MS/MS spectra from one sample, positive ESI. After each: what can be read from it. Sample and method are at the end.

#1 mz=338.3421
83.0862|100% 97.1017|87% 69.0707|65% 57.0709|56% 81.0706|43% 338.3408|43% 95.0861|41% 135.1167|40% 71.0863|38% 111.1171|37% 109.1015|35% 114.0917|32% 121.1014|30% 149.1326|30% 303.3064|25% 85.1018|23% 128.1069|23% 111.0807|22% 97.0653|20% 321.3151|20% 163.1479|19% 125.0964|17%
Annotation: Ion C22H44NO+, likely [M+H]+ of C22H43NO; structure open. Class: Fatty Acyls. Estimated probability 0.94. Retention time: 81.9 min.
Peaks:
- 57.0709 C4H9+
- 69.0707 C5H9+
- 71.0863 C5H11+
- 81.0706 C6H9+
- 83.0862 C6H11+
- 85.1018 C6H13+
- 95.0861 C7H11+
- 97.0653 C6H9O+
- 97.1017 C7H13+
- 109.1015 C8H13+
- 111.0807 C7H11O+
- 111.1171 C8H15+
- 114.0917 C6H12NO+
- 121.1014 C9H13+
- 125.0964 C8H13O+
- 128.1069 C7H14NO+
- 135.1167 C10H15+
- 149.1326 C11H17+ loss of C11H27NO
- 163.1479 C12H19+ loss of C10H25NO
- 321.3151 C22H41O+ loss of NH3
- 338.3408 C22H44NO+ precursor

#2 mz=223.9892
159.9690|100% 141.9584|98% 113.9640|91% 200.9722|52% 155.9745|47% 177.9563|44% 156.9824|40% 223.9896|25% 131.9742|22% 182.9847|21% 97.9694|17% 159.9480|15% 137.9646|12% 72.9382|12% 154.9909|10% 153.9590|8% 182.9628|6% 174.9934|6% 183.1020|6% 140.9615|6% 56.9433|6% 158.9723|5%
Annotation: Reads as inorganic or metal-containing ion. Estimated probability 0.80. Retention time: 88.3 min.

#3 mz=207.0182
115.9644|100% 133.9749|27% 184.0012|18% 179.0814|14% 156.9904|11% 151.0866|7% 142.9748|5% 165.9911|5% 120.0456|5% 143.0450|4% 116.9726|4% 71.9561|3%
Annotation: Reads as inorganic or metal-containing ion. This scan alone may not settle the call. Estimated probability 0.78. Retention time: 88.2 min.

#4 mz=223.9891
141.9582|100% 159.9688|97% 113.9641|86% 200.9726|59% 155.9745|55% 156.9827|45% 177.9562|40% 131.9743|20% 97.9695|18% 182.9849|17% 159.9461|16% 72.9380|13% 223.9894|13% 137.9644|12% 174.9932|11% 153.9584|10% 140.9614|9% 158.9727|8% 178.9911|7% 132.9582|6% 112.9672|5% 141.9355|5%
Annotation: Reads as inorganic or metal-containing ion. Estimated probability 0.80. Retention time: 88.2 min.

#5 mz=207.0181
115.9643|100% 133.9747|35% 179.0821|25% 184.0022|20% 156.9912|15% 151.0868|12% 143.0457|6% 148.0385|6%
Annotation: Reads as inorganic or metal-containing ion. Estimated probability 0.80. Retention time: 88.3 min.

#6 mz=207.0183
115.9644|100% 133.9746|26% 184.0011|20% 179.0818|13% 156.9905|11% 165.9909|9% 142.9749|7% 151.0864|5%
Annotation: Reads as inorganic or metal-containing ion. Estimated probability 0.80. Retention time: 88.3 min.

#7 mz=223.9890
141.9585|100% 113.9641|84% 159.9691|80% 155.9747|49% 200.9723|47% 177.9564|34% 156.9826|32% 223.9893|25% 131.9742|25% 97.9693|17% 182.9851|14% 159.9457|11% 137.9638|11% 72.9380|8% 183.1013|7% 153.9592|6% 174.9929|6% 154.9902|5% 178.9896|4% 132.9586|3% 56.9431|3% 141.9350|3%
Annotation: Reads as inorganic or metal-containing ion. Estimated probability 0.80. Retention time: 88.4 min.

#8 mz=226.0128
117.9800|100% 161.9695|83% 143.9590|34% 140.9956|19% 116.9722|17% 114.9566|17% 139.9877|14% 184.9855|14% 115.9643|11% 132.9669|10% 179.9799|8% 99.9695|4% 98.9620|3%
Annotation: Reads as inorganic or metal-containing ion. Estimated probability 0.80. Retention time: 88.3 min.

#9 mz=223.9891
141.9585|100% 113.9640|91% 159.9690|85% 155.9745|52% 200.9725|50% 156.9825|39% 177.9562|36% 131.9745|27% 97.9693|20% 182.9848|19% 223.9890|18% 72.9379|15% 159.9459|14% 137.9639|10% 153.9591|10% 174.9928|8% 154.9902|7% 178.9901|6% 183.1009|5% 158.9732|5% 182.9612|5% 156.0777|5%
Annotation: Reads as inorganic or metal-containing ion. Estimated probability 0.80. Retention time: 88.3 min.

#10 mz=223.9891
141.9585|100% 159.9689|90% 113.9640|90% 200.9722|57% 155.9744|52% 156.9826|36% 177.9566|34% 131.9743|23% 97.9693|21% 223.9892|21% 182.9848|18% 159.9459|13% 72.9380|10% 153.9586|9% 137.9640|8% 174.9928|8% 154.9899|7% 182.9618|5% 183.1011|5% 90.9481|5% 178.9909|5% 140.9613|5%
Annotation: Reads as inorganic or metal-containing ion. Estimated probability 0.80. Retention time: 88.3 min.

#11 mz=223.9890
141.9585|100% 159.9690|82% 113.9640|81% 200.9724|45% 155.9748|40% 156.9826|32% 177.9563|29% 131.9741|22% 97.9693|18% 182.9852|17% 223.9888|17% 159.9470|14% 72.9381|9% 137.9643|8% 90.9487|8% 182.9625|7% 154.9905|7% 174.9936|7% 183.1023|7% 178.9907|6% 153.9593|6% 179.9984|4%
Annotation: Reads as inorganic or metal-containing ion. Estimated probability 0.80. Retention time: 88.3 min.

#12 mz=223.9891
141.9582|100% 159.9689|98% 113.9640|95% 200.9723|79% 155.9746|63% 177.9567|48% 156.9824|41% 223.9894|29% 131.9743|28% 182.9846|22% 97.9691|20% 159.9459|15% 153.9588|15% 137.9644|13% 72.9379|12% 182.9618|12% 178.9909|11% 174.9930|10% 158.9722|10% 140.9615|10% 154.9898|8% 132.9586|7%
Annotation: Reads as inorganic or metal-containing ion. Estimated probability 0.80. Retention time: 88.2 min.

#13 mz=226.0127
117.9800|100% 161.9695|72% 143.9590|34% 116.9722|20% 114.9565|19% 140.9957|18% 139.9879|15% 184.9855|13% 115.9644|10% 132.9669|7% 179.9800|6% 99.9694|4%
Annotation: Reads as inorganic or metal-containing ion. Estimated probability 0.80. Retention time: 88.3 min.

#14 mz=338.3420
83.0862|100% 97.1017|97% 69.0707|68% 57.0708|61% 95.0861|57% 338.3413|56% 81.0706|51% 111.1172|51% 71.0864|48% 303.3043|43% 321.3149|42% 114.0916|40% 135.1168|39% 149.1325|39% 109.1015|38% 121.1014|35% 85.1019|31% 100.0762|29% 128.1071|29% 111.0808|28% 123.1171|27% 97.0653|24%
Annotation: Ion C22H44NO+, likely [M+H]+ of C22H43NO; structure open. Class: Fatty Acyls. Estimated probability 0.95. Retention time: 81.9 min.
Peaks:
- 57.0708 C4H9+
- 69.0707 C5H9+
- 71.0864 C5H11+
- 81.0706 C6H9+
- 83.0862 C6H11+
- 85.1019 C6H13+
- 95.0861 C7H11+
- 97.0653 C6H9O+
- 97.1017 C7H13+
- 100.0762 C5H10NO+
- 109.1015 C8H13+
- 111.0808 C7H11O+
- 111.1172 C8H15+
- 114.0916 C6H12NO+
- 121.1014 C9H13+
- 123.1171 C9H15+
- 128.1071 C7H14NO+
- 135.1168 C10H15+
- 149.1325 C11H17+ loss of C11H27NO
- 303.3043 C22H39+ loss of H2O + NH3
- 321.3149 C22H41O+ loss of NH3
- 338.3413 C22H44NO+ precursor

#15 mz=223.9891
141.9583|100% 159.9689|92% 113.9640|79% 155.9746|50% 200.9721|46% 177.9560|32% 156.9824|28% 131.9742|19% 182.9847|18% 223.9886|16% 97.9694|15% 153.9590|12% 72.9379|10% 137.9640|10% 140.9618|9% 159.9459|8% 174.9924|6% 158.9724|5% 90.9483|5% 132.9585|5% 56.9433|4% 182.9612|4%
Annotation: Reads as inorganic or metal-containing ion. Estimated probability 0.80. Retention time: 88.2 min.

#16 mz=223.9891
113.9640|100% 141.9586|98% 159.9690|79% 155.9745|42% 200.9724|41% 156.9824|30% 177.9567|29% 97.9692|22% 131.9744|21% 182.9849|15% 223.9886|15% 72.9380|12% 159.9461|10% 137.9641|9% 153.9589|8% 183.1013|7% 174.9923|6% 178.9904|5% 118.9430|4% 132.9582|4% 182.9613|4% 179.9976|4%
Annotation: Reads as inorganic or metal-containing ion. Estimated probability 0.80. Retention time: 88.4 min.

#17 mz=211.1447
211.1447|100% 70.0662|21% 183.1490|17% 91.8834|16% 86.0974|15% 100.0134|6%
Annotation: Tentatively Cyclo(proline-leucine), CC(C)CC1NC(=O)C2CCCN2C1=O or a related isomer (C11H18N2O2, [M+H]+). Class: Carboxylic acids and derivatives. Estimated probability 0.51. Retention time: 88.4 min.
Possible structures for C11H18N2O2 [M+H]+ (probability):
- Cyclo(proline-leucine), CC(C)CC1NC(=O)C2CCCN2C1=O 0.51
- CC(C)C1C(=O)N2CCCC2C(=O)N1C 0.04
- CCCCC1NC(=O)C2CCCN2C1=O 0.03
- something else 0.42
Peaks:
- 70.0662 C4H8N+ loss of C7H11NO2
- 86.0974 C5H12N+ loss of C6H7NO2
- 183.1490 C10H19N2O+ loss of CO
- 211.1447 C11H19N2O2+ precursor

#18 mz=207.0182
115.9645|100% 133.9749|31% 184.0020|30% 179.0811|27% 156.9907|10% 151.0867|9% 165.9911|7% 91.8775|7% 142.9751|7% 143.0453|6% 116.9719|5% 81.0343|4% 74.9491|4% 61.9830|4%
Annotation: Reads as inorganic or metal-containing ion. Estimated probability 0.80. Retention time: 88.4 min.

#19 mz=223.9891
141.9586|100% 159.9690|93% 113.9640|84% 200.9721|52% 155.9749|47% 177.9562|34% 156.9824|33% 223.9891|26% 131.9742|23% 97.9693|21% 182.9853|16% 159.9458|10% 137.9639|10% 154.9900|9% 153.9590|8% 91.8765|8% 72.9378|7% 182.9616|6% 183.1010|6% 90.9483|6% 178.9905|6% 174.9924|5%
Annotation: Reads as inorganic or metal-containing ion. Estimated probability 0.80. Retention time: 88.4 min.

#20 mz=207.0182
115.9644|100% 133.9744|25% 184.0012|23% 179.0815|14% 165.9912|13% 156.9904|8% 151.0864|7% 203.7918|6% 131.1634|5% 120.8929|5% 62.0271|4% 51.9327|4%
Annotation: Reads as inorganic or metal-containing ion. This scan alone may not settle the call. Estimated probability 0.78. Retention time: 88.2 min.

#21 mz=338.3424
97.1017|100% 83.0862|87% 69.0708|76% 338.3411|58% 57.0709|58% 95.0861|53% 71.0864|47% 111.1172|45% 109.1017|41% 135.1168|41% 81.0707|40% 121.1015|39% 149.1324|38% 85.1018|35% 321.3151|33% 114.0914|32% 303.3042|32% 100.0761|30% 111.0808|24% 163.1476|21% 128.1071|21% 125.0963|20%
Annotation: Ion C22H44NO+, likely [M+H]+ of C22H43NO; structure open. Class: Fatty Acyls. Estimated probability 0.95. Retention time: 81.8 min.
Peaks:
- 57.0709 C4H9+
- 69.0708 C5H9+
- 71.0864 C5H11+
- 81.0707 C6H9+
- 83.0862 C6H11+
- 85.1018 C6H13+
- 95.0861 C7H11+
- 97.1017 C7H13+
- 100.0761 C5H10NO+
- 109.1017 C8H13+
- 111.0808 C7H11O+
- 111.1172 C8H15+
- 114.0914 C6H12NO+
- 121.1015 C9H13+
- 125.0963 C8H13O+
- 128.1071 C7H14NO+
- 135.1168 C10H15+
- 149.1324 C11H17+ loss of C11H27NO
- 163.1476 C12H19+ loss of C10H25NO
- 303.3042 C22H39+ loss of H2O + NH3
- 321.3151 C22H41O+ loss of NH3
- 338.3411 C22H44NO+ precursor

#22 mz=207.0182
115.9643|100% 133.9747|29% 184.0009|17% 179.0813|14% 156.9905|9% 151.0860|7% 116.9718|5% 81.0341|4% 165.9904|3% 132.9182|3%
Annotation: Reads as inorganic or metal-containing ion. Estimated probability 0.80. Retention time: 88.3 min.

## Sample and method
Organism or sample type: Streptomyces coelicolor
MS platform: Diones UltiMate 3000
Preparation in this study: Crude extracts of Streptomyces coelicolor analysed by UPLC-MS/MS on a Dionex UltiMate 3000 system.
Project: Streptomyces data August 2019
